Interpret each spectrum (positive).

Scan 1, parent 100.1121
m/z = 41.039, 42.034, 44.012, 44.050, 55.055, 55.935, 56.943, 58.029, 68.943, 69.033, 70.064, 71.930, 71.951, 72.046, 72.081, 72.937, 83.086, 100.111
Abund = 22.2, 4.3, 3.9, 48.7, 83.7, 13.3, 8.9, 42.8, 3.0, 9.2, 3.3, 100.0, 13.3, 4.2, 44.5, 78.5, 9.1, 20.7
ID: Likely formula C6H13N ([M+H]+, ion C6H14N+). Much of the strong signal is not assigned to this ion.

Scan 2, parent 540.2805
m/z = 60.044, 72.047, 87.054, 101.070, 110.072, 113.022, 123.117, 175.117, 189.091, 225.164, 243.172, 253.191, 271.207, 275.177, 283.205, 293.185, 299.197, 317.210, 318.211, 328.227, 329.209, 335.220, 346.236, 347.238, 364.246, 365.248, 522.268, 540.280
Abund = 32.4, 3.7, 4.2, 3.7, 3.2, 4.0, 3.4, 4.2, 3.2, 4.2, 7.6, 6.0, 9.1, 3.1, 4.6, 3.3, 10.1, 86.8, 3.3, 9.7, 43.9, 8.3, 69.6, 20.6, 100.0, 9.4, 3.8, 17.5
ion = C2H6NO+, -, -, -, -, -, -, -, -, C17H21+, C17H23O+, -, C19H27O+, -, C20H27O+, -, -, C20H29O3+, -, C21H30NO2+, C21H29O3+, C20H31O4+, C21H32NO3+, -, C21H34NO4+, -, -, C27H42NO10+ precursor
ID: Ion formula probably C27H42NO10+.

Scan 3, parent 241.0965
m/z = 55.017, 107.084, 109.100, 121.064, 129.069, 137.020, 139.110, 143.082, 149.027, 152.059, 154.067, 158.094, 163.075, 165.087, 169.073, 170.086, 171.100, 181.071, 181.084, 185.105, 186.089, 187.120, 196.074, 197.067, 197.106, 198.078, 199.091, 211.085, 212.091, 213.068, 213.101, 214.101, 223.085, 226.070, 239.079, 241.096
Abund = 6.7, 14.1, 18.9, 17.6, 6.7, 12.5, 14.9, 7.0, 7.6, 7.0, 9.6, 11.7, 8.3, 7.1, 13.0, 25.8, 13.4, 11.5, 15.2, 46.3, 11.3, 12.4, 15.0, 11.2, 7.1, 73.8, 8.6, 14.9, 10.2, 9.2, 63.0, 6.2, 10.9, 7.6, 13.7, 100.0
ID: Likely formula C14H12N2O2 ([M+H]+, ion C14H13N2O2+).

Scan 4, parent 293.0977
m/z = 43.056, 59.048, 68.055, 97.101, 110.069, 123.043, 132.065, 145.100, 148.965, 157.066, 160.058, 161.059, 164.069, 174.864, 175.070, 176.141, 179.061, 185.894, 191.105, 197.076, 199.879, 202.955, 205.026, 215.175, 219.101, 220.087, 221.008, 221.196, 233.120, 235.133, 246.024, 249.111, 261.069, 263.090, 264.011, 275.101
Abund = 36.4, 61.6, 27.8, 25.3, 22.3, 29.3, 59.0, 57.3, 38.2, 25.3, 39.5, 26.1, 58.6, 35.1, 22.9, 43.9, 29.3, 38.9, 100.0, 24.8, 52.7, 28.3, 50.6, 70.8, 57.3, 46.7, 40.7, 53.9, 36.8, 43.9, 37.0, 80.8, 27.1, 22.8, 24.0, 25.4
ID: Ion formula probably C10H17N2O8+. Much of the strong signal is not assigned to this ion.

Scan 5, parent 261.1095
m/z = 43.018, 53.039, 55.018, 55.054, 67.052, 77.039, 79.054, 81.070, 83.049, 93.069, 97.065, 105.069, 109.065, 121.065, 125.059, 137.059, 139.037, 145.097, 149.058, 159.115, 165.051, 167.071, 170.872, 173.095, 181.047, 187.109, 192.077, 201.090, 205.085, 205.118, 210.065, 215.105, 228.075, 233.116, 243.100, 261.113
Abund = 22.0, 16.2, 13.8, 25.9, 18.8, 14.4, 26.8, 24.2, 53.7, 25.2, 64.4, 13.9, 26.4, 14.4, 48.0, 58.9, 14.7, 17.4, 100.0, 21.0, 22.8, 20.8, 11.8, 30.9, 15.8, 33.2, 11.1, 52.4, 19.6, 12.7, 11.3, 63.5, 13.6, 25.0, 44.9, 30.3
ion = C2H3O+, C4H5+, C3H3O+, C4H7+, -, C6H5+, C6H7+, C6H9+, C5H7O+, C7H9+, C6H9O+, C8H9+, C7H9O+, C8H9O+, C7H9O2+, C8H9O2+, -, -, C9H9O2+, C12H15+, -, C9H11O3+ (C6H6O lost), -, C12H13O+ (C3H4O3 lost), -, -, C11H12O3+•, C13H13O2+ (C2H4O2 lost), C12H13O3+ (C3H4O lost), -, -, C14H15O2+ (CH2O2 lost), -, C14H17O3+ (CO lost), C15H15O3+ (H2O lost), C15H17O4+ precursor
ID: Ion formula probably C15H17O4+.

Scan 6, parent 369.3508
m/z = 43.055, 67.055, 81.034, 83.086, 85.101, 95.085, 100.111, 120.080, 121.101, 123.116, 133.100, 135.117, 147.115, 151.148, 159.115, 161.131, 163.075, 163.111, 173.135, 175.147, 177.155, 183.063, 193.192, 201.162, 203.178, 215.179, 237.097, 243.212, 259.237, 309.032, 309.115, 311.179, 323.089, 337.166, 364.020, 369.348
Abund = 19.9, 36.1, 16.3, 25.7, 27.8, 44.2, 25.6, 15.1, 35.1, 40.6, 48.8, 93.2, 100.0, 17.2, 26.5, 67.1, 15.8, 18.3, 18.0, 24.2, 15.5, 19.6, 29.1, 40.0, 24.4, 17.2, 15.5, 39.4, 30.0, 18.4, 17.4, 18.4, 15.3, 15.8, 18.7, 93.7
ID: By mass alone: 151.148 C11H19+, 135.117 C10H15+, 121.101 C9H13+, 100.111 C6H14N+, 95.085 C7H11+, 85.101 C6H13+, 83.086 C6H11+, 81.034 C5H5O+, 67.055 C5H7+, 43.055 C3H7+. Formula: undetermined. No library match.

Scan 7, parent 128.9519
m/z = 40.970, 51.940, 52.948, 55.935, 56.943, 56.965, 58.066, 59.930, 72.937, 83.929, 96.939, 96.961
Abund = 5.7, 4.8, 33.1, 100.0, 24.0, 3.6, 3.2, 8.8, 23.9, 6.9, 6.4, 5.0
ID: Likely inorganic or metal-containing ion.

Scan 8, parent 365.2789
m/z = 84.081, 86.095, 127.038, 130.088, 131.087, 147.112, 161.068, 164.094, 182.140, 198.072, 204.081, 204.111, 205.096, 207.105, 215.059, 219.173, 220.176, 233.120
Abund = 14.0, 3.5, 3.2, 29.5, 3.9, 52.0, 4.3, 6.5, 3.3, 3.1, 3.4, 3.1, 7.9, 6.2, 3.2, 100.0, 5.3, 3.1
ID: By mass alone: 147.112 C6H15N2O2+, 84.081 C5H10N+. Ranked ion formulas (unconfirmed): C21H37N2O3+, score 0.33. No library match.

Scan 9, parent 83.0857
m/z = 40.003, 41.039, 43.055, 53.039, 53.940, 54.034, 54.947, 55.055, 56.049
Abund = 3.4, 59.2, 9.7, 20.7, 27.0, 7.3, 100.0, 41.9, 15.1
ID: The ion is C6H11+. Much of the strong signal is not assigned to this ion.

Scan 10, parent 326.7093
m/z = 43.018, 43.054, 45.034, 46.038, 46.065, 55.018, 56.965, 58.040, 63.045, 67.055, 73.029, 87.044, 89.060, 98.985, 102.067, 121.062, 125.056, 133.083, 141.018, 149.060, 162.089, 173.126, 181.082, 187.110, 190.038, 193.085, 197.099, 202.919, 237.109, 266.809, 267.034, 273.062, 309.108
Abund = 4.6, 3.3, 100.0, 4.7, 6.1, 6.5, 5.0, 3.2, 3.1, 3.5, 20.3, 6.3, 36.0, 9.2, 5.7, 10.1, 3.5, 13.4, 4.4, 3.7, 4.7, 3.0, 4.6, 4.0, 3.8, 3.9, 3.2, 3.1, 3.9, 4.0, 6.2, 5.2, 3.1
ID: By mass alone: 89.060 C4H9O2+, 87.044 C4H7O2+, 73.029 C3H5O2+, 55.018 C3H3O+, 46.065 C2H8N+, 45.034 C2H5O+. Formula: undetermined. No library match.

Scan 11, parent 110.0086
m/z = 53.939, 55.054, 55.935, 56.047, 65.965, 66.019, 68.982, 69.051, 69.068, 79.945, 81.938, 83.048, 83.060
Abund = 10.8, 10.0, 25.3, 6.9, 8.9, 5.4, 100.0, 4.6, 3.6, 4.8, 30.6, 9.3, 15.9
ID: Likely inorganic or metal-containing ion.

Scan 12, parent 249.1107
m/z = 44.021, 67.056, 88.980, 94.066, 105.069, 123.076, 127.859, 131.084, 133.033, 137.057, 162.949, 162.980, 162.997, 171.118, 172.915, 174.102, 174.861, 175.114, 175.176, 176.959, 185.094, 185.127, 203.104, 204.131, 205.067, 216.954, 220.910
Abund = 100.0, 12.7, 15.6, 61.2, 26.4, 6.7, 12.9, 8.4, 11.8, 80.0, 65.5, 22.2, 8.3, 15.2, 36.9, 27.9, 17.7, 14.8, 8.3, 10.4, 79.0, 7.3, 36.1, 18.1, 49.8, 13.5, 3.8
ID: Neutral losses: CH2O2 to 203.104, CH2O2 + H2O to 185.094. By mass alone: 105.069 C8H9+, 94.066 C6H8N+. Formula: undetermined. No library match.

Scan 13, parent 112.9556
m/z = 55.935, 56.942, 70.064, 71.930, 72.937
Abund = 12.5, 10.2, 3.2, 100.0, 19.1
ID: Likely inorganic or metal-containing ion.

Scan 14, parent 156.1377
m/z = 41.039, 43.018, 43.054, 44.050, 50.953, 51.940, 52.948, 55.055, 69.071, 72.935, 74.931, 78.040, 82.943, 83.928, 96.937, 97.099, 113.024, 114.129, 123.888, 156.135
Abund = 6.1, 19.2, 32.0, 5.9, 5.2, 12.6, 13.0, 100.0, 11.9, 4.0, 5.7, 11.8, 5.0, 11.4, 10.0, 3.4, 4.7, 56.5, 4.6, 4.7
ion = C3H5+, C2H3O+, C3H7+, C2H6N+, -, -, -, C4H7+, C5H9+ (C4H9NO lost), -, -, -, -, -, -, -, -, C7H16N+ (C2H2O lost), -, -
ID: Likely formula C9H17NO ([M+H]+, ion C9H18NO+).

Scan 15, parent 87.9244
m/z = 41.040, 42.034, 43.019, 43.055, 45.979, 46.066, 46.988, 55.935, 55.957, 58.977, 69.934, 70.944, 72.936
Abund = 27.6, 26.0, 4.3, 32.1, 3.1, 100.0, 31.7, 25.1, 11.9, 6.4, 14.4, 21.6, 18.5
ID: Likely inorganic or metal-containing ion. This scan alone may not settle the call.

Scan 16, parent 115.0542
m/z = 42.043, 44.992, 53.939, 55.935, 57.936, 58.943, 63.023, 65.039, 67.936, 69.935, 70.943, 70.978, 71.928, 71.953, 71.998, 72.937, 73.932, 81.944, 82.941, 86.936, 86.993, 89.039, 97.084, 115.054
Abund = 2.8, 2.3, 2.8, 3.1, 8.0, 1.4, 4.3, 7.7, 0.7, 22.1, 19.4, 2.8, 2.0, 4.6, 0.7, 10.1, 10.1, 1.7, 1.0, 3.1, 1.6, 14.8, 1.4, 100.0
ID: Ion formula probably C9H7+. This spectrum alone may not be enough to confirm it.

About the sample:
Organism or sample type: Homo sapiens
Instrument: 6545 Q-TOF LC/MS
Title: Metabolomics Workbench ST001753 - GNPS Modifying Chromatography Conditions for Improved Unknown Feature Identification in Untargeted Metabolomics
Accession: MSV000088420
